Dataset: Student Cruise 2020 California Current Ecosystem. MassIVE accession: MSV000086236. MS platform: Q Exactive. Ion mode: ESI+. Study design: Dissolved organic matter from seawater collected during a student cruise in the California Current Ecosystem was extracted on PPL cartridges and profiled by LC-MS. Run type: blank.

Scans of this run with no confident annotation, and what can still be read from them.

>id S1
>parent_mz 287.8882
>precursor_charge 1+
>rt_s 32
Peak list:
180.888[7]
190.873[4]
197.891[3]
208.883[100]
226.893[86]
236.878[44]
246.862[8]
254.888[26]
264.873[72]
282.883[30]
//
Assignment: Reads as inorganic or metal-containing ion.

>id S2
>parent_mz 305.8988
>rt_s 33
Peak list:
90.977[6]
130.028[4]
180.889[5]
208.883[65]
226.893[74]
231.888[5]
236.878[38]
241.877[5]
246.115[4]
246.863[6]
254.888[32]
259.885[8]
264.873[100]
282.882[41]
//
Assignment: Reads as inorganic or metal-containing ion.

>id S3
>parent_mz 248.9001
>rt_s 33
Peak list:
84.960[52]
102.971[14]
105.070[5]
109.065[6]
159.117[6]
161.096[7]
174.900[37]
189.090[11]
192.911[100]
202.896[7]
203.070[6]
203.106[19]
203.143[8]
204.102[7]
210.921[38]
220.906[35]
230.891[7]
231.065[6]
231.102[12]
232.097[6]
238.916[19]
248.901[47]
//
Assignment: Reads as inorganic or metal-containing ion.

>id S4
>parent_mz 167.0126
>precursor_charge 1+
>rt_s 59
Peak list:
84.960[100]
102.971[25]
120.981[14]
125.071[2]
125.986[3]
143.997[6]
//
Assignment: Reads as inorganic or metal-containing ion.

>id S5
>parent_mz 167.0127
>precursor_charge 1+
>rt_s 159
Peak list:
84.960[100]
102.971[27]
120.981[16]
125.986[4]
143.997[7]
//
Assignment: Reads as inorganic or metal-containing ion.

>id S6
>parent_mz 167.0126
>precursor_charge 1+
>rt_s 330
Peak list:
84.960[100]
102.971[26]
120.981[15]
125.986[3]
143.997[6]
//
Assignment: Reads as inorganic or metal-containing ion.

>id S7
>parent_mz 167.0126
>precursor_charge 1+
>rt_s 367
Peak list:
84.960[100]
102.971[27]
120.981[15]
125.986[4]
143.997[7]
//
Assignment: Reads as inorganic or metal-containing ion.

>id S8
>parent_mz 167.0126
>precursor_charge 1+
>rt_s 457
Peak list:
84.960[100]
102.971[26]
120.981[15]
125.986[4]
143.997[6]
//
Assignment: Reads as inorganic or metal-containing ion.

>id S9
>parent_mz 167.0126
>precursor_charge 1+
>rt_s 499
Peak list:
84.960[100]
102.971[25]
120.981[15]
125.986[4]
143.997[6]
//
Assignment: Reads as inorganic or metal-containing ion.

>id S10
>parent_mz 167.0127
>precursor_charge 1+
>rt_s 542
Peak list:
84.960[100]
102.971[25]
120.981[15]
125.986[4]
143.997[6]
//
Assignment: Reads as inorganic or metal-containing ion.

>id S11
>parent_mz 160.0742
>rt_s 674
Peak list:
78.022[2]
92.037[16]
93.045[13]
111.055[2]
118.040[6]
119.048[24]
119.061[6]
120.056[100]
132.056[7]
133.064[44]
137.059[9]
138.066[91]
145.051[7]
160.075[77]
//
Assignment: Mass differences fit HCN to 133.064.

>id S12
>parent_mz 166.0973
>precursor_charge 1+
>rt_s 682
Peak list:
83.061[5] [C4H7N2+ (C4H5NO lost)]
107.061[5] [C6H7N2+ (C2H5NO lost)]
123.075[2]
123.092[3]
124.087[100] [C6H10N3+ (C2H2O lost)]
125.071[7] [C6H9N2O+ (C2H3N lost)]
125.082[25]
138.066[2]
148.086[4] [C8H10N3+ (H2O lost)]
149.082[5]
166.097[27] [C8H12N3O+ precursor]
//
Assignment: Ion C8H12N3O+, likely [M+H]+ of C8H11N3O; structure open.
Possible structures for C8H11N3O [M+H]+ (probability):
- N-(2,5-dimethylpyrimidin-4-yl)acetamide, CC(=O)Nc1nc(C)ncc1C (in silico), p=9%
- CC(=O)Nc1cnc(C)nc1C (in silico), p=4%
- CC(=O)Nc1nc(C)cnc1C (in silico), p=4%
- something else, p=83%

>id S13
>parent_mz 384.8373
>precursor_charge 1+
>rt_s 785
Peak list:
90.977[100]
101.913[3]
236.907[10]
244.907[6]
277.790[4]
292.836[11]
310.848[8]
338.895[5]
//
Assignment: Reads as inorganic or metal-containing ion.
